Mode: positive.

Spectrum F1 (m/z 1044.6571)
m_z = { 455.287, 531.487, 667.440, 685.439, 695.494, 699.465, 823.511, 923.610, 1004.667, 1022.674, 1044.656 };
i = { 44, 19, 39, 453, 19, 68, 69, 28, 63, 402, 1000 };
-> [M+Na]+ of C52H91N7O13; probably Surfactin B, CC(C)CCCCCCCCC1CC(=O)NC(CCC(=O)O)C(=O)NC(CC(C)C)C(=O)NC(CC(C)C)C(=O)NC(C(C)C)C(=O)NC(CC(=O)O)C(=O)NC(CC(C)C)C(=O)NC(CC(C)C)C(=O)O1 or a near isomer. RT = 587 s

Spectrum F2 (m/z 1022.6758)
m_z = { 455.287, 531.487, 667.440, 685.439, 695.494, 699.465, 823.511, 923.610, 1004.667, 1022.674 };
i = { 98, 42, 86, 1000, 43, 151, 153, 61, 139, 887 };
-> [M+H]+ of C52H91N7O13; probably Surfactin B, CC(C)CCCCCCCCC1CC(=O)NC(CCC(=O)O)C(=O)NC(CC(C)C)C(=O)NC(CC(C)C)C(=O)NC(C(C)C)C(=O)NC(CC(=O)O)C(=O)NC(CC(C)C)C(=O)NC(CC(C)C)C(=O)O1 or a near isomer. Likely class: Peptidomimetics. RT = 587 s.
Assigned peaks: 823.511 = C44H73NO13+• | 1004.667 = C52H90N7O12+ (loss of H2O) | 1022.674 = C52H92N7O13+ (precursor)

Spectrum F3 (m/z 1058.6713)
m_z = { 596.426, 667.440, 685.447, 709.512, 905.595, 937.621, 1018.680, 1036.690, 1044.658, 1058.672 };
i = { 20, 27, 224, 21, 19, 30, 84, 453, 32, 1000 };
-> Tentative composition C53H93N7NaO13+. RT = 610 s

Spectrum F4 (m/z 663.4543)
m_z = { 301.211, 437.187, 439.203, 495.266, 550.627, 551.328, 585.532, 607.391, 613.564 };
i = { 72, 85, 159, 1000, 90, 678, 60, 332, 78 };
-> [M+H]+ of C42H63O4P, probably Tris(2,4-di-tert-butylphenyl)phosphate, CC(C)(C)c1ccc(OP(=O)(Oc2ccc(C(C)(C)C)cc2C(C)(C)C)Oc2ccc(C(C)(C)C)cc2C(C)(C)C)c(C(C)(C)C)c1. Likely class: Organic phosphoric acids and derivatives. RT = 594 s.
Structure candidates for C42H63O4P [M+H]+, most likely first: 0.78 Tris(2,4-di-tert-butylphenyl)phosphate, CC(C)(C)c1ccc(OP(=O)(Oc2ccc(C(C)(C)C)cc2C(C)(C)C)Oc2ccc(C(C)(C)C)cc2C(C)(C)C)c(C(C)(C)C)c1 | 0.04 tris(3,5-ditert-butylphenyl) phosphate, CC(C)(C)c1cc(OP(=O)(Oc2cc(C(C)(C)C)cc(C(C)(C)C)c2)Oc2cc(C(C)(C)C)cc(C(C)(C)C)c2)cc(C(C)(C)C)c1 | 0.18 none of these
Assigned peaks: 437.187 = C26H30O4P+ | 439.203 = C26H32O4P+ | 495.266 = C30H40O4P+ | 551.328 = C34H48O4P+ | 607.391 = C38H56O4P+ (loss of C4H8)

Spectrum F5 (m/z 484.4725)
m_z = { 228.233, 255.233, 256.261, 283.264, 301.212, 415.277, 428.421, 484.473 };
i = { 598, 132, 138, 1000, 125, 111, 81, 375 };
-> Tentative composition C30H62NO3+. Likely class: Fatty Acyls. RT = 571 s.
Structure candidates for C30H61NO3 [M+H]+, most likely first: 0.10 CCCCCCCCCCCCCCCC(=O)OCCN(CCO)CCCCCCCCCC (in silico) | 0.90 none of these
Assigned peaks: 228.233 = C14H30NO+ | 283.264 = C18H35O2+ | 484.473 = C30H62NO3+ (precursor)

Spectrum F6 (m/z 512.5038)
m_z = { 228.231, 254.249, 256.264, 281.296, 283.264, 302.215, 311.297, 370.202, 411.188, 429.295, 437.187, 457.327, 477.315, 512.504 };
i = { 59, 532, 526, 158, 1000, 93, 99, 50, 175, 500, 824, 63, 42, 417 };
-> Tentative composition C32H66NO3+. RT = 593 s.
Assigned peaks: 228.231 = C14H30NO+ | 254.249 = C16H32NO+ | 256.264 = C16H34NO+ | 283.264 = C18H35O2+ | 512.504 = C32H66NO3+ (precursor)

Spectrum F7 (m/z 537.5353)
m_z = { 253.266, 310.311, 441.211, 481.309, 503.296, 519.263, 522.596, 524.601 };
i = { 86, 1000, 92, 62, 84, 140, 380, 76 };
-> Tentative composition C34H69N2O2+. RT = 584 s.
Assigned peaks: 310.311 = C20H40NO+

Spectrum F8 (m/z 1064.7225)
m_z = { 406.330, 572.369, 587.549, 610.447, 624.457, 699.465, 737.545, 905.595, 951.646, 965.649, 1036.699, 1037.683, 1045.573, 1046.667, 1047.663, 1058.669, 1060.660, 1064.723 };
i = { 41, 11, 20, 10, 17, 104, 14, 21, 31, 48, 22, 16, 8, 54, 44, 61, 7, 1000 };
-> Tentative composition C55H98N7O13+. RT = 588 s.
Structure candidates for C55H97N7O13 [M+H]+, most likely first: 0.13 CCC(C)C1NC(=O)C(CC(C)C)NC(=O)C(CC(=O)O)NC(=O)C(CC(C)C)NC(=O)C(CC(C)C)NC(=O)C(CC(C)C)NC(=O)C(CCC(=O)O)NC(=O)CC(CCCCCCCCCCC(C)C)OC1=O | 0.08 Pumilacidin D, CC(C)CCCCCCCCCCCC1CC(O)=NC(CCC(=O)O)C(O)=NC(CC(C)C)C(O)=NC(CC(C)C)C(O)=NC(CC(C)C)C(O)=NC(CC(=O)O)C(O)=NC(CC(C)C)C(O)=NC(C(C)C)C(=O)O1 | 0.05 Daitocidin B2, CCCCCCCCCCCCCC1CC(O)=NC(CCC(=O)O)C(O)=NC(CC(C)C)C(O)=NC(CC(C)C)C(O)=NC(CC(C)C)C(O)=NC(CC(=O)O)C(O)=NC(CC(C)C)C(O)=NC(C(C)CC)C(=O)O1 | 0.03 Daitocidin A2, CCCCCCCCCCCCCCC1CC(O)=NC(CCC(=O)O)C(O)=NC(CC(C)C)C(O)=NC(CC(C)C)C(O)=NC(CC(C)C)C(O)=NC(CC(=O)O)C(O)=NC(CC(C)C)C(O)=NC(C(C)C)C(=O)O1 | 0.71 none of these
Assigned peaks: 951.646 = C54H87N4O10+ | 965.649 = C50H89N6O12+ (loss of C5H9NO) | 1036.699 = C54H96N6O13+• | 1064.723 = C55H98N7O13+ (precursor)

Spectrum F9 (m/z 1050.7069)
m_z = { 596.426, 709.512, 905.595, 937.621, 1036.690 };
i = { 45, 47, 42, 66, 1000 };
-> Tentative composition C54H96N7O13+. This scan alone may not settle the call. RT = 612 s.
Assigned peaks: 1036.690 = C53H94N7O13+ (loss of CH2)

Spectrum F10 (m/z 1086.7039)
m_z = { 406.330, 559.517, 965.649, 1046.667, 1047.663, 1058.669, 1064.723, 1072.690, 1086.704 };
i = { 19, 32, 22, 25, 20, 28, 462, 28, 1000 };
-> Tentative composition C55H97N7NaO13+. This ion alone may not settle the call. RT = 588 s

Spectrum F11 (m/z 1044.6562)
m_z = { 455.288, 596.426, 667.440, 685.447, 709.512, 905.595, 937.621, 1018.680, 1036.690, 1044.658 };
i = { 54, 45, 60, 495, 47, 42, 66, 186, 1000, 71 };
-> Tentative composition C52H91N7NaO13+. Some main peaks are unassigned, so the spectrum may be mixed. RT = 610 s

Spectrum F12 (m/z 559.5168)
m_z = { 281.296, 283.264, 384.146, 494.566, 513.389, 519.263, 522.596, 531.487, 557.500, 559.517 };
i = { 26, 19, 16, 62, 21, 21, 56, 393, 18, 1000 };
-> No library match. Formula candidates: C36H67N2O2+ 0.11. Mass differences fit C2H4 to 531.487. RT = 583 s

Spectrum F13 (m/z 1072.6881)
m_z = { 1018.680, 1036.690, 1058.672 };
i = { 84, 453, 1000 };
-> Tentative composition C54H95N7NaO13+. RT = 611 s.
Assigned peaks: 1058.672 = C53H93N7NaO13+ (loss of CH2)

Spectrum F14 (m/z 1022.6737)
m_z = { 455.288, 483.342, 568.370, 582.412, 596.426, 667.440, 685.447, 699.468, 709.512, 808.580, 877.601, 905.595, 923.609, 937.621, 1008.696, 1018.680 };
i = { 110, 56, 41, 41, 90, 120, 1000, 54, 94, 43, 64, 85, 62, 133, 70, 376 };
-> [M+H]+ of C52H91N7O13; probably Surfactin B, CC(C)CCCCCCCCC1CC(=O)NC(CCC(=O)O)C(=O)NC(CC(C)C)C(=O)NC(CC(C)C)C(=O)NC(C(C)C)C(=O)NC(CC(=O)O)C(=O)NC(CC(C)C)C(=O)NC(CC(C)C)C(=O)O1 or a near isomer. Likely class: Peptidomimetics. RT = 610 s.
Assigned peaks: 937.621 = C48H85N6O12+ (loss of C4H7NO)

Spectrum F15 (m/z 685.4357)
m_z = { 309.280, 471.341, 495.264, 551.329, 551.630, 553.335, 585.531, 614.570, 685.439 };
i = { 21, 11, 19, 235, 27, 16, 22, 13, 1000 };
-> Tentatively Tris(2,4-di-tert-butylphenyl)phosphate, CC(C)(C)c1ccc(OP(=O)(Oc2ccc(C(C)(C)C)cc2C(C)(C)C)Oc2ccc(C(C)(C)C)cc2C(C)(C)C)c(C(C)(C)C)c1 (C42H63O4P, [M+Na]+). RT = 590 s.
Structure candidates for C42H63O4P [M+Na]+, most likely first: 0.51 Tris(2,4-di-tert-butylphenyl)phosphate, CC(C)(C)c1ccc(OP(=O)(Oc2ccc(C(C)(C)C)cc2C(C)(C)C)Oc2ccc(C(C)(C)C)cc2C(C)(C)C)c(C(C)(C)C)c1 | 0.49 none of these

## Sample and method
Organism: Bacillus
Acquired on: Waters Vion IMS QTof
Extract: ethyl acetate
Strain: Bacillus phylogenetic group B1
Material: fermentation broth supernatant
This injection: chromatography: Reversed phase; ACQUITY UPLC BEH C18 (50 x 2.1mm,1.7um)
Dataset: Metabolomics and Molecular Networking-Guided Screening of Bacillus-Derived Bioactive Compounds Against a Highly Lethal Vibrio Species
